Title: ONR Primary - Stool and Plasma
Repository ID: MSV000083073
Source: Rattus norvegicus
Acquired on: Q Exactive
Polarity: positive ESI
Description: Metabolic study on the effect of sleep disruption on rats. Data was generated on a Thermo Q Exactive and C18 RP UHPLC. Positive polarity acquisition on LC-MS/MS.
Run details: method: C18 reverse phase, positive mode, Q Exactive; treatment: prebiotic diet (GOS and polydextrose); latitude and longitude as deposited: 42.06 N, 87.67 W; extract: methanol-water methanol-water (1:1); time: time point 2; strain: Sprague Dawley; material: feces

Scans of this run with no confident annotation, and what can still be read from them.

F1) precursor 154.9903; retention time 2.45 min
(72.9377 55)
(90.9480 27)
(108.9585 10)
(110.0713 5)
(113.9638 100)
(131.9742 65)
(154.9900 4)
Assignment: Reads as inorganic or metal-containing ion.

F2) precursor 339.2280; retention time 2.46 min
(50.9065 5)
(50.9586 5)
(70.0658 8) (C4H8N+)
(84.0814 37) (C5H10N+)
(86.0970 7) (C5H12N+)
(130.0860 13) (C6H12NO2+)
(164.1808 7)
(210.1484 9) (C12H20NO2+)
(258.1856 14) (C17H24NO+ loss of CH7NO3)
(275.2130 7)
(276.1954 72) (C17H26NO2+ loss of CH5NO2)
(277.2001 8)
(321.2162 18)
(339.2277 100) (C18H31N2O4+ (precursor))
Assignment: Best ion formula, uncertain: C18H31N2O4+.
Structure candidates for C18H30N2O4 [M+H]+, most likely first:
- NC(CCCCn1cccc1CCCCCCCC(=O)O)C(=O)O (in silico) 0.16
- not listed 0.84

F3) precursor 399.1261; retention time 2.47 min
(76.0034 6) (CH2NO3+)
(84.0813 10) (C5H10N+)
(111.8544 6)
(148.0756 32) (C9H10NO+)
(149.1868 7)
(154.1064 7)
(155.8782 6)
(166.0863 49) (C9H12NO2+)
(194.0812 33) (C10H12NO3+)
(249.1773 7)
(279.0848 12)
(353.1163 9)
(399.1261 100) (C17H20N4NaO6+ (precursor))
Assignment: [M+Na]+ of C17H20N4O6, probably Riboflavin, Cc1cc2nc3c(=O)[nH]c(=O)nc-3n(CC(O)C(O)C(O)CO)c2cc1C.
Structure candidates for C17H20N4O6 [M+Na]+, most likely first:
- Riboflavin, Cc1cc2nc3c(=O)[nH]c(=O)nc-3n(CC(O)C(O)C(O)CO)c2cc1C 0.83
- not listed 0.17

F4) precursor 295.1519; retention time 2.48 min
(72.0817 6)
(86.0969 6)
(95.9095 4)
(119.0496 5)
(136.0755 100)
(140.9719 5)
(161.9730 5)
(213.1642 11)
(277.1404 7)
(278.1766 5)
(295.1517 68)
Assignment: Best ion formula, uncertain: C14H24NaO5+. This ion alone may not settle the call. Some main peaks are unassigned, so the spectrum may be mixed.

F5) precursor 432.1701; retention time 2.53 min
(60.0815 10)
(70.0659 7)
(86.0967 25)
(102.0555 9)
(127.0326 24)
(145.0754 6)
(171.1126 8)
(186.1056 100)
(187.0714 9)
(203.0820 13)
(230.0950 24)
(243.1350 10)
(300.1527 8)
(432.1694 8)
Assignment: Fragments with one fitting formula: 171.1126 C8H15N2O2+, 102.0555 C4H8NO2+, 86.0967 C5H12N+. No confident formula. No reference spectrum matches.

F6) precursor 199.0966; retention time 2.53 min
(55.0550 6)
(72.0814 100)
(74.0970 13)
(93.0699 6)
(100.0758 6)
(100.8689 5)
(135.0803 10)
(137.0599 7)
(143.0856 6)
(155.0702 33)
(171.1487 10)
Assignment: Best ion formula, uncertain: C10H15O4+. This ion alone may not settle the call. Some main peaks are unassigned, so the spectrum may be mixed.

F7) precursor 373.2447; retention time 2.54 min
(83.0608 16) (C4H7N2+)
(84.0448 24) (C4H6NO+)
(84.0815 8) (C5H10N+)
(86.0969 94) (C5H12N+)
(129.0660 33) (C5H9N2O2+)
(132.1019 83) (C6H14NO2+)
(169.1335 12) (C9H17N2O+)
(196.1443 100) (C10H18N3O+)
(197.1285 73) (C10H17N2O2+)
(197.1458 9)
(214.1547 34) (C10H20N3O2+)
(224.1397 24) (C11H18N3O2+)
(242.1500 10) (C11H20N3O3+)
(355.2324 28)
Assignment: Tentatively Gln-Leu-Ile, CCC(C)C(NC(=O)C(CC(C)C)NC(=O)C(N)CCC(N)=O)C(=O)O or a related isomer (C17H32N4O5, [M+H]+).
Structure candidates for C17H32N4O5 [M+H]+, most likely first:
- Gln-Ile-Leu, CCC(C)C(NC(=O)C(N)CCC(N)=O)C(=O)NC(CC(C)C)C(=O)O 0.13
- Gln-Leu-Leu, CC(C)CC(NC(=O)C(CC(C)C)NC(=O)C(N)CCC(N)=O)C(=O)O 0.12
- Gln-Leu-Ile, CCC(C)C(NC(=O)C(CC(C)C)NC(=O)C(N)CCC(N)=O)C(=O)O 0.08
- Gln-Ile-Ile, CCC(C)C(NC(=O)C(NC(=O)C(N)CCC(N)=O)C(C)CC)C(=O)O 0.06
- not listed 0.61

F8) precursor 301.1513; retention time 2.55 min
(86.0969 5) (C5H12N+)
(105.0698 4) (C8H9+)
(121.0651 4) (C8H9O+)
(123.0443 11) (C7H7O2+)
(137.0596 5) (C8H9O2+)
(145.0649 5) (C10H9O+)
(146.1427 4)
(147.0803 13) (C10H11O+)
(149.0596 92) (C9H9O2+)
(150.0637 5)
(173.0959 28) (C12H13O+)
(191.1064 26) (C12H15O2+)
(255.1019 9)
(301.1525 100) (C15H22N2NaO3+ (precursor))
Assignment: Ion C15H22N2NaO3+, likely [M+Na]+ of C15H22N2O3; structure open. A better scan would help confirm this.
Structure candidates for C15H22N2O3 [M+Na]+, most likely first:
- tolycaine, CCN(CC)CC(=O)Nc1c(C)cccc1C(=O)OC 0.33
- not listed 0.67

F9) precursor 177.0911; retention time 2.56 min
(79.0547 9) (C6H7+ loss of C5H6O2)
(91.0545 13) (C7H7+ loss of C4H6O2)
(93.0702 10) (C7H9+ loss of C4H4O2)
(95.0496 16) (C6H7O+ loss of C5H6O)
(107.0858 12) (C8H11+ loss of C3H2O2)
(117.0700 23) (C9H9+ loss of C2H4O2)
(119.0494 15) (C8H7O+ loss of C3H6O)
(131.0856 55) (C10H11+ loss of CH2O2)
(132.0803 14)
(133.0647 9) (C9H9O+ loss of C2H4O)
(135.0804 9) (C9H11O+ loss of C2H2O)
(149.0961 60) (C10H13O+ loss of CO)
(159.0803 30) (C11H11O+ loss of H2O)
(177.0908 100) (C11H13O2+ (precursor))
Assignment: Ion C11H13O2+, likely [M+H]+ of C11H12O2; structure open.
Structure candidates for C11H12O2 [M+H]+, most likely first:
- tetracyclo[6.3.0.02,6.05,9]undecane-3,11-dione, O=C1CC2C3CC(=O)C4C3CC2C14 0.06
- 2,3a,5,6,7,7a-hexahydro-1H-cyclopenta[a]pentalene-3,4-dione, O=C1CCC2=C1C1C(=O)CCC1C2 0.04
- not listed 0.90

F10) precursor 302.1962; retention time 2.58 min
(83.0495 5) (C5H7O+)
(84.0813 8) (C5H10N+)
(100.0761 13) (C5H10NO+)
(101.0600 14) (C5H9O2+)
(112.0759 53) (C6H10NO+)
(140.0705 37) (C7H10NO2+)
(149.0597 29) (C9H9O2+)
(149.0959 5) (C10H13O+)
(150.0631 7)
(166.1230 8) (C10H16NO+)
(173.0958 11) (C12H13O+)
(184.1330 14) (C10H18NO2+)
(266.1748 25) (C15H24NO3+ loss of 2 H2O)
(302.1963 100) (C15H28NO5+ (precursor))
Assignment: Ion C15H28NO5+, likely [M+H]+ of C15H27NO5; structure open.

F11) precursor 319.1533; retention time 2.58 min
(52.0431 5)
(71.9216 4)
(85.0405 9)
(115.0510 7)
(121.0651 8) (C8H9O+)
(123.0439 7) (C7H7O2+)
(147.0800 17) (C10H11O+)
(149.0597 100) (C9H9O2+)
(169.9481 5)
(173.0961 36) (C12H13O+)
(191.1064 13) (C12H15O2+)
(195.0900 7)
(255.1017 9) (C16H15O3+ loss of C2H8O2)
Assignment: Best ion formula, uncertain: C18H23O5+. This ion alone may not settle the call.

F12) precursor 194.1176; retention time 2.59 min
(58.0658 17) (C3H8N+)
(81.0705 3) (C6H9+)
(105.0699 3) (C8H9+ loss of C3H7NO2)
(107.0496 3) (C7H7O+ loss of C4H9NO)
(123.0916 5)
(131.0866 2) (C10H11+ loss of CH5NO2)
(133.1011 6) (C10H13+ loss of CH3NO2)
(135.0440 51) (C8H7O2+ loss of C3H9N)
(135.0801 4) (C9H11O+ loss of C2H5NO)
(147.1167 3)
(149.0962 4) (C10H13O+ loss of CH3NO)
(176.1063 3) (C11H14NO+ loss of H2O)
(177.0907 5) (C11H13O2+ loss of NH3)
(194.1174 100) (C11H16NO2+ (precursor))
Assignment: Tentatively (4-carboxyphenyl)methyl-trimethylazanium, C[N+](C)(C)Cc1ccc(C(=O)O)cc1 (C11H16NO2, [M]+).
Structure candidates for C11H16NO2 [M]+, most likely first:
- (4-carboxyphenyl)methyl-trimethylazanium, C[N+](C)(C)Cc1ccc(C(=O)O)cc1 0.53
- (3-carboxyphenyl)methyl-trimethylazanium, C[N+](C)(C)Cc1cccc(C(=O)O)c1 0.06
- not listed 0.41

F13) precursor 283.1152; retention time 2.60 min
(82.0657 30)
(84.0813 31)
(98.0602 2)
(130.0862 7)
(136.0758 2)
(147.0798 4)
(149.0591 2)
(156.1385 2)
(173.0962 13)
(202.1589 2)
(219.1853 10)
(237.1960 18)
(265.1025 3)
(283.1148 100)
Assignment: Fragments with one fitting formula: 136.0758 C8H10NO+, 130.0862 C6H12NO2+, 98.0602 C5H8NO+, 84.0813 C5H10N+, 82.0657 C5H8N+. No confident formula. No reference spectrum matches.

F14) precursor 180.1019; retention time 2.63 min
(55.0187 5) (C3H3O+)
(56.9655 6)
(119.0854 11) (C9H11+ loss of CH3NO2)
(120.0809 17) (C8H10N+ loss of C2H4O2)
(121.0650 11) (C8H9O+ loss of C2H5NO)
(121.1012 6) (C9H13+ loss of CHNO2)
(133.0840 5)
(133.1010 8)
(135.0803 13) (C9H11O+ loss of CH3NO)
(138.0914 14) (C8H12NO+ loss of C2H2O)
(162.0907 6) (C10H12NO+ loss of H2O)
(163.0863 13)
(174.9848 6)
(180.1015 100) (C10H14NO2+ (precursor))
Assignment: Ion C10H14NO2+, likely [M+H]+ of C10H13NO2; structure open.

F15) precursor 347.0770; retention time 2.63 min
(70.0661 7)
(81.0706 5) (C6H9+)
(86.0968 6)
(105.0700 6) (C8H9+)
(119.0851 5) (C9H11+)
(168.0637 5)
(180.1020 26)
(220.0263 6)
(227.0651 6)
(249.1089 100) (C12H18NaO4+ loss of H2O4S)
(265.1031 10)
(310.8506 6)
(311.1995 6)
Assignment: Best ion formula, uncertain: C12H20NaO8S+.

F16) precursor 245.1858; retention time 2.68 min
(55.0550 6) (C4H7+)
(70.0658 10) (C4H8N+)
(72.0814 100) (C4H10N+)
(86.0606 4) (C4H8NO+)
(86.0970 55) (C5H12N+)
(95.0856 4) (C7H11+)
(140.1069 9) (C8H14NO+)
(146.1175 66) (C7H16NO2+ loss of C5H9NO)
(166.1223 7) (C10H16NO+ loss of C2H9NO2)
(177.0628 4)
(209.1277 28)
(227.1381 16)
(245.1858 6) (C12H25N2O3+ (precursor))
Assignment: Tentatively Isoleucylisoleucine, CCC(C)C(N)C(=O)NC(C(=O)O)C(C)CC or a related isomer (C12H24N2O3, [M+H]+).

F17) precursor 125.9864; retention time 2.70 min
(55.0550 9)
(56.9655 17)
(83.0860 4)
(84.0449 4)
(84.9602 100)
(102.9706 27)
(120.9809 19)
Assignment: Likely calcium adduct ion: CaC3H4NO2+.

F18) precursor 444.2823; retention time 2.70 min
(55.0550 5) (C4H7+)
(70.0657 5) (C4H8N+)
(72.0814 100) (C4H10N+)
(86.0967 7) (C5H12N+)
(87.0558 5) (C3H7N2O+)
(127.0865 5) (C6H11N2O+)
(169.0967 16) (C8H13N2O2+)
(186.1233 25) (C8H16N3O2+)
(197.0918 18) (C9H13N2O3+)
(214.1184 91) (C9H16N3O3+)
(215.1221 7)
(231.1706 15) (C11H23N2O3+)
(268.1641 9)
(313.1870 16) (C14H25N4O4+)
Assignment: Ion C20H38N5O6+, likely [M+H]+ of C20H37N5O6; structure open.

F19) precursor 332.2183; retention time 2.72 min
(60.0451 7) (C2H6NO+)
(86.0969 48) (C5H12N+)
(87.0560 8) (C3H7N2O+)
(128.1069 5) (C7H14NO+)
(130.0865 6) (C6H12NO2+)
(132.1016 5) (C6H14NO2+)
(173.1284 100) (C8H17N2O2+)
(174.1314 4)
(201.1230 22) (C9H17N2O3+)
(219.1342 7) (C9H19N2O4+)
Assignment: Tentatively Ser-Ile-Leu, CCC(C)C(NC(=O)C(N)CO)C(=O)NC(CC(C)C)C(=O)O or a related isomer (C15H29N3O5, [M+H]+).
Structure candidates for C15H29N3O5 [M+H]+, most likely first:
- Ser-Ile-Ile, CCC(C)C(NC(=O)C(NC(=O)C(N)CO)C(C)CC)C(=O)O 0.16
- Ser-Ile-Leu, CCC(C)C(NC(=O)C(N)CO)C(=O)NC(CC(C)C)C(=O)O 0.10
- Ser-Leu-Leu, CC(C)CC(NC(=O)C(CC(C)C)NC(=O)C(N)CO)C(=O)O 0.04
- Ser-Leu-Ile, CCC(C)C(NC(=O)C(CC(C)C)NC(=O)C(N)CO)C(=O)O 0.04
- not listed 0.66

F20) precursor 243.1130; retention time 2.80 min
(86.0969 9)
(91.0545 10) (C7H7+)
(107.0490 6) (C7H7O+)
(123.0440 9) (C7H7O2+)
(133.0649 44) (C9H9O+)
(149.0600 31) (C9H9O2+ loss of C5H6N2)
(152.0576 8)
(160.1122 29) (C11H14N+ loss of C3HNO2)
(166.0724 20)
(170.0964 16) (C12H12N+ loss of C2H3NO2)
(187.1229 100) (C12H15N2+ loss of C2O2)
(188.1257 6)
(215.1178 78) (C13H15N2O+ loss of CO)
(243.1123 12) (C14H15N2O2+ (precursor))
Assignment: Best ion formula, uncertain: C14H15N2O2+.
Structure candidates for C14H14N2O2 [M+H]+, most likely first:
- O=C1NC(=Cc2ccccc2)C(=O)N2CCCC12 0.16
- not listed 0.84

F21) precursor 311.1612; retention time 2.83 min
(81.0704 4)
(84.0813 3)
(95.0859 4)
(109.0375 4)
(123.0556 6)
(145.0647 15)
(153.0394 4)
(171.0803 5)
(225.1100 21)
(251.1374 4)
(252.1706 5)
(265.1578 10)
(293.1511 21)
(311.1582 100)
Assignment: Mass differences fit H2O to 293.1511. Fragments with one fitting formula: 123.0556 C6H7N2O+, 95.0859 C7H11+, 84.0813 C5H10N+, 81.0704 C6H9+. No confident formula. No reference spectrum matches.

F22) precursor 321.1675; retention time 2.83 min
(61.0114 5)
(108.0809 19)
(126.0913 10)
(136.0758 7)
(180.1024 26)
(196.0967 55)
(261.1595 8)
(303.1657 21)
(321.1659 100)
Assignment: Best ion formula, uncertain: C16H26NaO5+. This ion alone may not settle the call. Some main peaks are unassigned, so the spectrum may be mixed.

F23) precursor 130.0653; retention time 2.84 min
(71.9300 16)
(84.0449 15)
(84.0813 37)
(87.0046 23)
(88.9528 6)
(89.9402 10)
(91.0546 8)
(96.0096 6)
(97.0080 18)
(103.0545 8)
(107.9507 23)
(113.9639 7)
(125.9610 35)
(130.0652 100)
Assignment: Best ion formula, uncertain: C9H8N+. Some main peaks are unassigned, so the spectrum may be mixed.

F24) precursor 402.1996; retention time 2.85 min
(51.9790 4)
(70.0657 7) (C4H8N+)
(84.0812 7) (C5H10N+)
(86.0967 11) (C5H12N+)
(402.1994 100) (C19H29N3NaO5+ (precursor))
Assignment: Ion C19H29N3NaO5+, likely [M+Na]+ of C19H29N3O5; structure open. A better scan would help confirm this.
Structure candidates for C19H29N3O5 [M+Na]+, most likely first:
- Thr-Ile-Phe, CCC(C)C(NC(=O)C(N)C(C)O)C(=O)NC(Cc1ccccc1)C(=O)O 0.10
- not listed 0.90

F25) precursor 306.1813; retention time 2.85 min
(95.0858 6) (C7H11+)
(138.0913 15) (C8H12NO+)
(146.0273 12)
(149.0708 11) (C8H9N2O+)
(167.0815 23) (C8H11N2O2+)
(180.1020 7) (C10H14NO2+)
(181.0977 6) (C9H13N2O2+)
(201.0942 15)
(228.1045 6)
(260.1151 5) (C14H16N2O3+•)
(261.1231 5) (C14H17N2O3+ loss of C2H7N)
(288.1262 11)
(289.1543 36) (C16H21N2O3+ loss of NH3)
(306.1807 100) (C16H24N3O3+ (precursor))
Assignment: Best ion formula, uncertain: C16H24N3O3+. A better scan would help confirm this.

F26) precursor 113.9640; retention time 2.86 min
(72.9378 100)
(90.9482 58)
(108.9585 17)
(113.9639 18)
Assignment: Likely iron adduct ion: FeC2H4NO+.

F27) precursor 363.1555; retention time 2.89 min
(124.0759 4) (C7H10NO+)
(136.0756 6) (C8H10NO+)
(152.0706 42) (C8H10NO2+)
(166.0863 46) (C9H12NO2+)
(194.0811 100) (C10H12NO3+)
(195.0849 4)
(275.1391 10) (C15H19N2O3+ loss of C3H4O3)
(303.1332 10) (C16H19N2O4+ loss of C2H4O2)
(317.1485 5)
(345.1425 10)
(363.1539 9) (C18H23N2O6+ (precursor))
Assignment: Best ion formula, uncertain: C18H23N2O6+.

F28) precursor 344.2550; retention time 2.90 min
(69.0704 4) (C5H9+)
(70.0656 5) (C4H8N+)
(72.0814 76) (C4H10N+)
(86.0970 100) (C5H12N+)
(185.1648 97) (C10H21N2O+)
(213.1601 32) (C11H21N2O2+)
(245.1855 10) (C12H25N2O3+ loss of C5H9NO)
(327.1614 4)
Assignment: Tentatively Val-Leu-Ile, CCC(C)C(NC(=O)C(CC(C)C)NC(=O)C(N)C(C)C)C(=O)O or a related isomer (C17H33N3O4, [M+H]+).
Structure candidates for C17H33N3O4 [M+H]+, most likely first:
- Val-Ile-Ile, CCC(C)C(NC(=O)C(NC(=O)C(N)C(C)C)C(C)CC)C(=O)O 0.06
- Val-Ile-Leu, CCC(C)C(NC(=O)C(N)C(C)C)C(=O)NC(CC(C)C)C(=O)O 0.04
- Val-Leu-Ile, CCC(C)C(NC(=O)C(CC(C)C)NC(=O)C(N)C(C)C)C(=O)O 0.03
- not listed 0.87

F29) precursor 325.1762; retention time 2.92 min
(55.0550 8) (C4H7+)
(83.0861 26) (C6H11+)
(126.0915 100) (C7H12NO+)
(136.0755 6) (C8H10NO+)
(164.0707 4) (C9H10NO2+)
(165.0549 6) (C9H9O3+)
(182.0811 8) (C9H12NO3+)
(200.0916 4) (C9H14NO4+)
Assignment: Best ion formula, uncertain: C16H25N2O5+.
